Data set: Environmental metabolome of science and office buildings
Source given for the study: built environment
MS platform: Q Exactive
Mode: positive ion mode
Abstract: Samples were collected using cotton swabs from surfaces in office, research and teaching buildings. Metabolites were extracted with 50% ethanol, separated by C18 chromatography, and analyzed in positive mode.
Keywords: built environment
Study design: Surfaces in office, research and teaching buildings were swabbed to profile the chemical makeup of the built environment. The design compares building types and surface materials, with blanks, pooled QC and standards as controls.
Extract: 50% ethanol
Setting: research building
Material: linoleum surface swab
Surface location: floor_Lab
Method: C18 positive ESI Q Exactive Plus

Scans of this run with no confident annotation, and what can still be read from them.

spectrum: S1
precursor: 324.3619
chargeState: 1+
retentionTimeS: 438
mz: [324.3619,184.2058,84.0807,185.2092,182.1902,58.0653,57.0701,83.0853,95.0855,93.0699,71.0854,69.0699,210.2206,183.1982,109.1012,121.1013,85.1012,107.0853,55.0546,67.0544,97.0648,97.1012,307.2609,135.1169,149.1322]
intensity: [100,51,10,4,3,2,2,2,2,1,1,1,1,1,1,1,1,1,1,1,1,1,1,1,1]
Ion C22H46N+, likely [M]+ of C22H46N; structure open.
Peak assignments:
324.3619 C22H46N+ precursor
184.2058 C12H26N+ (C10H20 lost)
182.1902 C12H24N+ (C10H22 lost)
84.0807 C5H10N+
58.0653 C3H8N+
Structure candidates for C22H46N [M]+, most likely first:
CCCCCCCCC=C[N+](C)(C)CCCCCCCCCC (in silico), p=10%
other, p=90%

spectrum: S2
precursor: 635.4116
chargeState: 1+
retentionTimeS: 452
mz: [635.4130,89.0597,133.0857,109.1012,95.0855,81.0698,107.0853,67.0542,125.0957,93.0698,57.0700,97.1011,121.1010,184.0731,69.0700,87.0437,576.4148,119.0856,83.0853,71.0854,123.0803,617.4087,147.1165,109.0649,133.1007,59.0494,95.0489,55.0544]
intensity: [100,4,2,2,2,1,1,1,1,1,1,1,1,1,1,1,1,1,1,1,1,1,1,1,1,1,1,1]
Small ions: 147.1165 C11H15+, 133.1007 C10H13+, 133.0857 C6H13O3+, 125.0957 C8H13O+, 123.0803 C8H11O+, 121.1010 C9H13+, 119.0856 C9H11+, 109.1012 C8H13+, 109.0649 C7H9O+, 107.0853 C8H11+, 97.1011 C7H13+, 95.0855 C7H11+, 95.0489 C6H7O+, 93.0698 C7H9+, 89.0597 C4H9O2+, 87.0437 C4H7O2+, 83.0853 C6H11+, 81.0698 C6H9+, 71.0854 C5H11+, 69.0700 C5H9+, 67.0542 C5H7+, 59.0494 C3H7O+, 57.0700 C4H9+, 55.0544 C4H7+. Commonly read as 133.0857 (polyethylene glycol unit), 89.0597 (polyethylene glycol unit), though other structures fit. Formula candidates: C31H59N2O11+ (96% of fragment height); C34H60NaO9+ (96% of fragment height). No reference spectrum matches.

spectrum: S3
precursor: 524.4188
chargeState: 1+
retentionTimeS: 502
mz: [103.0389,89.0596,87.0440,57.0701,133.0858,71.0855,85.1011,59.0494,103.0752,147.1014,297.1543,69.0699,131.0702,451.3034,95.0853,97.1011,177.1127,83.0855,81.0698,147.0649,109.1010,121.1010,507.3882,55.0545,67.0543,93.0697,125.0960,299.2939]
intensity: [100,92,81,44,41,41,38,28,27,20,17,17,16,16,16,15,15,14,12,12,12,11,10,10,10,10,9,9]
Small ions: 147.1014 C7H15O3+, 147.0649 C6H11O4+, 133.0858 C6H13O3+, 131.0702 C6H11O3+, 125.0960 C8H13O+, 121.1010 C9H13+, 109.1010 C8H13+, 103.0752 C5H11O2+, 103.0389 C4H7O3+, 97.1011 C7H13+, 95.0853 C7H11+, 93.0697 C7H9+, 89.0596 C4H9O2+, 87.0440 C4H7O2+, 85.1011 C6H13+, 83.0855 C6H11+, 81.0698 C6H9+, 71.0855 C5H11+, 69.0699 C5H9+, 67.0543 C5H7+, 59.0494 C3H7O+, 57.0701 C4H9+, 55.0545 C4H7+. Commonly read as 133.0858 (polyethylene glycol unit), 89.0596 (polyethylene glycol unit), though other structures fit. No confident formula. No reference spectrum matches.

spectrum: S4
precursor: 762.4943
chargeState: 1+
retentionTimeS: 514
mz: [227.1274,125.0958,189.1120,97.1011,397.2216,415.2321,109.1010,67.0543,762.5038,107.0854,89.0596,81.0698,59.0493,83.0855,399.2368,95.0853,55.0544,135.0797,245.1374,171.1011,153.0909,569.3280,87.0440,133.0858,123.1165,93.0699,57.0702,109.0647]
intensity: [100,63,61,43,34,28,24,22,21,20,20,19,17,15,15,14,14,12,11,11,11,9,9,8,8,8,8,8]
Small ions: 171.1011 C9H15O3+, 153.0909 C9H13O2+, 133.0858 C6H13O3+, 125.0958 C8H13O+, 123.1165 C9H15+, 109.1010 C8H13+, 109.0647 C7H9O+, 107.0854 C8H11+, 97.1011 C7H13+, 95.0853 C7H11+, 93.0699 C7H9+, 89.0596 C4H9O2+, 87.0440 C4H7O2+, 83.0855 C6H11+, 81.0698 C6H9+, 67.0543 C5H7+, 59.0493 C3H7O+, 57.0702 C4H9+, 55.0544 C4H7+. Commonly read as 89.0596 (polyethylene glycol unit), though other structures fit. No confident formula. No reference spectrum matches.

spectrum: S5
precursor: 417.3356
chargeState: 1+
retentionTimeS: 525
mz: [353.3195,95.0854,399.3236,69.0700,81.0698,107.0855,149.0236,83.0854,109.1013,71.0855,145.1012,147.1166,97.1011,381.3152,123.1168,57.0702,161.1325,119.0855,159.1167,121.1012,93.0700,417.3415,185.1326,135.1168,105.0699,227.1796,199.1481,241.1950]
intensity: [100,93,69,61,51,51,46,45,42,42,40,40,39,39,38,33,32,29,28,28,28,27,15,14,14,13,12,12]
Ion C27H45O3+, likely [M+H]+ of C27H44O3; structure open. Likely class: Steroids and steroid derivatives.
Peak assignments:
381.3152 C27H41O+ (2 H2O lost)
353.3195 C26H41+ (CH2O2 + H2O lost)
241.1950 C18H25+ (C9H20O3 lost)
227.1796 C17H23+ (C10H22O3 lost)
199.1481 C15H19+
185.1326 C14H17+
161.1325 C12H17+
159.1167 C12H15+
149.0236 C8H5O3+
147.1166 C11H15+
145.1012 C11H13+
135.1168 C10H15+
123.1168 C9H15+
121.1012 C9H13+
119.0855 C9H11+
109.1013 C8H13+
107.0855 C8H11+
105.0699 C8H9+
97.1011 C7H13+
95.0854 C7H11+
93.0700 C7H9+
83.0854 C6H11+
81.0698 C6H9+
71.0855 C5H11+
69.0700 C5H9+
57.0702 C4H9+

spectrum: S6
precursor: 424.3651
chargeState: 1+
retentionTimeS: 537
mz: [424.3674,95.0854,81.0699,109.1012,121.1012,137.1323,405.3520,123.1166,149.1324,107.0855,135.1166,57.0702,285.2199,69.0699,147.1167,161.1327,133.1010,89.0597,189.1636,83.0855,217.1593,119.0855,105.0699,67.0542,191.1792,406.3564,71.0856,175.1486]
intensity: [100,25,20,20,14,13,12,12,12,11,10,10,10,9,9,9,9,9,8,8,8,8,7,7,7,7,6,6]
Small ions: 161.1327 C12H17+, 149.1324 C11H17+, 147.1167 C11H15+, 137.1323 C10H17+, 135.1166 C10H15+, 133.1010 C10H13+, 123.1166 C9H15+, 121.1012 C9H13+, 119.0855 C9H11+, 109.1012 C8H13+, 107.0855 C8H11+, 105.0699 C8H9+, 95.0854 C7H11+, 89.0597 C4H9O2+, 83.0855 C6H11+, 81.0699 C6H9+, 71.0856 C5H11+, 69.0699 C5H9+, 67.0542 C5H7+, 57.0702 C4H9+. Commonly read as 89.0597 (polyethylene glycol unit), though other structures fit. No confident formula. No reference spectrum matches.

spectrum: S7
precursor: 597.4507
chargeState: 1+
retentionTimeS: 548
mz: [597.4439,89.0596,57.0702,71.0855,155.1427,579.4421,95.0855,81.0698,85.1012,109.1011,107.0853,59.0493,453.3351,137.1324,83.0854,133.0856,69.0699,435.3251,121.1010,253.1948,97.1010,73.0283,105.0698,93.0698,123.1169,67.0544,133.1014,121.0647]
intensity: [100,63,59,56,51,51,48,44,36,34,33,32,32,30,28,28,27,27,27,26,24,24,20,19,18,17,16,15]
Small ions: 155.1427 C10H19O+, 137.1324 C10H17+, 133.1014 C10H13+, 133.0856 C6H13O3+, 123.1169 C9H15+, 121.1010 C9H13+, 121.0647 C8H9O+, 109.1011 C8H13+, 107.0853 C8H11+, 105.0698 C8H9+, 97.1010 C7H13+, 95.0855 C7H11+, 93.0698 C7H9+, 89.0596 C4H9O2+, 85.1012 C6H13+, 83.0854 C6H11+, 81.0698 C6H9+, 73.0283 C3H5O2+, 71.0855 C5H11+, 69.0699 C5H9+, 67.0544 C5H7+, 59.0493 C3H7O+, 57.0702 C4H9+. Commonly read as 133.0856 (polyethylene glycol unit), 89.0596 (polyethylene glycol unit), though other structures fit. No confident formula. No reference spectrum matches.

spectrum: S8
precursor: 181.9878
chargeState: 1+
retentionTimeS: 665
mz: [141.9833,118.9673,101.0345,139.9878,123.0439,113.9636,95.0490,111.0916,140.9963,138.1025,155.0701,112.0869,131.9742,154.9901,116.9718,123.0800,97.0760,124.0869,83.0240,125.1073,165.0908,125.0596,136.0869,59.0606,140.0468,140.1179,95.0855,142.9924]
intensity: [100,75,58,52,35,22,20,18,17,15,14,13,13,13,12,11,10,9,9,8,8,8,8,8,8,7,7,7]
No confident formula. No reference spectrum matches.

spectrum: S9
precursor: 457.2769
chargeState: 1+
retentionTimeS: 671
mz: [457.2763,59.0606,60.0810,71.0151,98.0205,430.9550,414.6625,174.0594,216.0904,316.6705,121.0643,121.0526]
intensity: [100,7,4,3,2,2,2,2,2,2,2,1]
Small ions: 121.0643 C8H9O+, 60.0810 C3H10N+, 59.0606 C2H7N2+. No confident formula. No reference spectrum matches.

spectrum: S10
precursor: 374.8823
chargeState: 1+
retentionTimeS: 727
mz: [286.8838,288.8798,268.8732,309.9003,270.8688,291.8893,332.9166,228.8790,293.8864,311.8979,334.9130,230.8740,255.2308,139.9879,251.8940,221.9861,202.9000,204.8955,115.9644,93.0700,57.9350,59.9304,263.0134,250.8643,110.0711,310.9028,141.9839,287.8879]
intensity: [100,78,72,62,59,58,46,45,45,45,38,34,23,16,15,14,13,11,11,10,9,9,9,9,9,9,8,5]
Reads as inorganic or metal-containing ion.
